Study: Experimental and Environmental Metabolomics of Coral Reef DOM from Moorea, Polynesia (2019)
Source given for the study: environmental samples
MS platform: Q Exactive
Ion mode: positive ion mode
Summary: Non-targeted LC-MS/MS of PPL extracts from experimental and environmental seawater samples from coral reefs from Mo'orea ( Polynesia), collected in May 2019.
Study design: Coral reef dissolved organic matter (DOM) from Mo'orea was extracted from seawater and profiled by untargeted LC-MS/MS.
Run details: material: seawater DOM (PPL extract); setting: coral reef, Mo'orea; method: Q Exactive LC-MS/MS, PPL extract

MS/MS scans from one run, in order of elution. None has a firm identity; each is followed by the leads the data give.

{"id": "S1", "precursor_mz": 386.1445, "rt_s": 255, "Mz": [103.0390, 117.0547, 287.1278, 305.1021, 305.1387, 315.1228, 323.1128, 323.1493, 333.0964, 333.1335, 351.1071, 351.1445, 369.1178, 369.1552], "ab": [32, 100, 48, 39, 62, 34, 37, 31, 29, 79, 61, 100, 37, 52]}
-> Ion C17H24NO9+, likely [M+NH4]+ of C17H20O9; structure open.
Assigned peaks: 369.1178 C17H21O9+ loss of NH3; 351.1071 C17H19O8+ loss of H2O + NH3; 333.0964 C17H17O7+ loss of 2 H2O + NH3; 323.1128 C16H19O7+ loss of CH5NO2; 305.1021 C16H17O6+ loss of CH7NO3; 117.0547 C5H9O3+; 103.0390 C4H7O3+

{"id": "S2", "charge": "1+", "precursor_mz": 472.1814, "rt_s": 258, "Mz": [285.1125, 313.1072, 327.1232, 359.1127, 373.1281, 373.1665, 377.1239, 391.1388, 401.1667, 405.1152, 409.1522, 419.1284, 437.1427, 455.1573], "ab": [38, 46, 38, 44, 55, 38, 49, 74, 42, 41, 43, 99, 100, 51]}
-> Ion C21H30NO11+, likely [M+NH4]+ of C21H26O11; structure open.
Assigned peaks: 391.1388 C20H23O8+ loss of CH7NO3; 377.1239 C19H21O8+ loss of C2H9NO3; 373.1281 C20H21O7+ loss of CH9NO4; 359.1127 C19H19O7+; 327.1232 C19H19O5+; 313.1072 C18H17O5+

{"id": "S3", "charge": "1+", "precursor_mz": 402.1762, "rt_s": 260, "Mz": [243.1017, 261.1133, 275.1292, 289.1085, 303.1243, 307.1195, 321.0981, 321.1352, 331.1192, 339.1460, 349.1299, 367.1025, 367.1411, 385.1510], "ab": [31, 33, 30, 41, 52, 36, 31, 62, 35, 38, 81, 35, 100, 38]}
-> Ion C18H28NO9+, likely [M+NH4]+ of C18H24O9; structure open.

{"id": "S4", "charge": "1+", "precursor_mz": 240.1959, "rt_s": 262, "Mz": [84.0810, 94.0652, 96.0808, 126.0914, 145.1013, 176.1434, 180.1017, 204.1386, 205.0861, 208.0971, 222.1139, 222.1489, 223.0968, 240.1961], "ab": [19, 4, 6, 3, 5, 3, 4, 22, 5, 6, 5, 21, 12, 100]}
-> Ion formula probably C14H26NO2+. This ion alone may not settle the call.

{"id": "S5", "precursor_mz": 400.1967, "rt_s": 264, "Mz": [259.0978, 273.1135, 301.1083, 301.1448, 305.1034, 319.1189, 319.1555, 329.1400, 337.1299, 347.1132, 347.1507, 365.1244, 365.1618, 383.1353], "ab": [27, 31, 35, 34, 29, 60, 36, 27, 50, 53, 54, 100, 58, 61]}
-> Ion C19H30NO8+, likely [M+NH4]+ of C19H26O8; structure open.

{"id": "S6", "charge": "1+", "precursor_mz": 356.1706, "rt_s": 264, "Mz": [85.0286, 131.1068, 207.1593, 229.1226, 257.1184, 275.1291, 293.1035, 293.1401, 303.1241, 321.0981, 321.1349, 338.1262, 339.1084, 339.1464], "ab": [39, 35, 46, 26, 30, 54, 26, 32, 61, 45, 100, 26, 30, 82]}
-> Ion C17H26NO7+, likely [M+NH4]+ of C17H22O7; structure open.

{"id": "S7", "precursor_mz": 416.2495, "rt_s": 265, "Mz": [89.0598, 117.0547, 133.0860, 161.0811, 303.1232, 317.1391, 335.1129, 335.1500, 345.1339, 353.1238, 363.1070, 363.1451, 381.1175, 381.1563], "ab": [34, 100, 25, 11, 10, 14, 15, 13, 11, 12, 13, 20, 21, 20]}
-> Ion C17H38NO10+, likely [M+NH4]+ of C17H34O10; structure open. A better scan would help confirm this.
Assigned peaks: 161.0811 C7H13O4+; 133.0860 C6H13O3+; 117.0547 C5H9O3+; 89.0598 C4H9O2+
Chance of each structure for C17H34O10 [M+NH4]+: O=C(O)CCOCCOCCOCCOCCOCCOCCOCCO (0.08); COC(=O)COCCOCCOCCOCCOCCOCCOCCO (0.08); something else (0.84)

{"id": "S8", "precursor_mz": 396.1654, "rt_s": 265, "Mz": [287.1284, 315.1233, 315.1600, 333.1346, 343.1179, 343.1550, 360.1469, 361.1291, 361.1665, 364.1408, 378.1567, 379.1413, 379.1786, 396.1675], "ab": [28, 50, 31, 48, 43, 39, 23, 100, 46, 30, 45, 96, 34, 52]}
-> Ion C19H26NO8+, likely [M+NH4]+ of C19H22O8; structure open.

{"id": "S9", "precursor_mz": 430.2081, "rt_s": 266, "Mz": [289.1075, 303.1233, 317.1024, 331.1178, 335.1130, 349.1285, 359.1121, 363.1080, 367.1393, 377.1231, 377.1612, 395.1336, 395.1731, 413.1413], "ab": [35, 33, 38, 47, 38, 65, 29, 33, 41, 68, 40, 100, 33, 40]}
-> Likely metal adduct ion.

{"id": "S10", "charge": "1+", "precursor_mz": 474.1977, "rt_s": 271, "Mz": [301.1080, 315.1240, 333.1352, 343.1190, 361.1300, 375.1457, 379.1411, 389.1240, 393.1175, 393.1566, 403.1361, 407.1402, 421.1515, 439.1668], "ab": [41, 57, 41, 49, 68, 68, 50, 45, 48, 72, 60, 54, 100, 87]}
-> Ion formula C21H32NO11+; adduct and structure open.

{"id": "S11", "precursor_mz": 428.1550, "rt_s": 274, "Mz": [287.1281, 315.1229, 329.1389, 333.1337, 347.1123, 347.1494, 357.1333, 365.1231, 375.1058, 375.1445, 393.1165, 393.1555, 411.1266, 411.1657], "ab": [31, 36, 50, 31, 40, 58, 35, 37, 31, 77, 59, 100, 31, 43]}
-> Ion C19H26NO10+, likely [M+NH4]+ of C19H22O10; structure open.
Assigned peaks: 365.1231 C18H21O8+ loss of CH5NO2; 347.1123 C18H19O7+ loss of CH7NO3; 333.1337 C18H21O6+ loss of CH5NO4; 315.1229 C18H19O5+; 287.1281 C17H19O4+

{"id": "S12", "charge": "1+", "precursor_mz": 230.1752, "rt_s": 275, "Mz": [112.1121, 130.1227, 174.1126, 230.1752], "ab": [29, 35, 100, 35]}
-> [M+H]+ of C12H23NO3, probably Icaridin, CCC(C)OC(=O)N1CCCCC1CCO.
Assigned peaks: 230.1752 C12H24NO3+ precursor; 174.1126 C8H16NO3+ (*OC(=O)N1CCCCC1CCO); 130.1227 C7H16NO+ (*N1CCCCC1CCO); 112.1121 C7H14N+
Chance of each structure for C12H23NO3 [M+H]+: Icaridin, CCC(C)OC(=O)N1CCCCC1CCO (0.81); something else (0.19)

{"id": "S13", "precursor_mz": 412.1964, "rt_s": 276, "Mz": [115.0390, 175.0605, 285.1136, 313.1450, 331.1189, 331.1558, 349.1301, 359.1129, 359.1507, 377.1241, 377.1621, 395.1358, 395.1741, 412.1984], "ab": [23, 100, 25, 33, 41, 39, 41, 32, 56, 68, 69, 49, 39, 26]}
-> Ion C20H30NO8+, likely [M+NH4]+ of C20H26O8; structure open.

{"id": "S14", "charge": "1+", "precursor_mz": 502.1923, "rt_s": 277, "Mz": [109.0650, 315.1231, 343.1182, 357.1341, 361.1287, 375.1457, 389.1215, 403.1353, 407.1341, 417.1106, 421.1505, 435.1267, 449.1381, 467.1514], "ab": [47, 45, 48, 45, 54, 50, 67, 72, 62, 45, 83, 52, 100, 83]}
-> Ion C22H32NO12+, likely [M+NH4]+ of C22H28O12; structure open.
Assigned peaks: 421.1505 C21H25O9+ loss of CH7NO3; 407.1341 C20H23O9+ loss of C2H9NO3; 361.1287 C19H21O7+; 357.1341 C20H21O6+; 343.1182 C19H19O6+; 109.0650 C7H9O+
Chance of each structure for C22H28O12 [M+NH4]+: COC(=O)C12OCC34C(CC(C(C)=O)C(C)(CC(=O)O)C3C(O)C1O)OC(=O)C(OC(C)=O)C24 (0.24); something else (0.76)

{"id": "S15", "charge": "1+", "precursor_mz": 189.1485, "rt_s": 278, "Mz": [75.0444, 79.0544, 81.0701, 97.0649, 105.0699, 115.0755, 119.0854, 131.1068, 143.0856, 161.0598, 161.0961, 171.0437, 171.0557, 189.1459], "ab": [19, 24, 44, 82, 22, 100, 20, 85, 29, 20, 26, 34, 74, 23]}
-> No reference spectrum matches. Formula: undetermined. By mass alone: 131.1068 C7H15O2+, 115.0755 C6H11O2+, 75.0444 C3H7O2+.
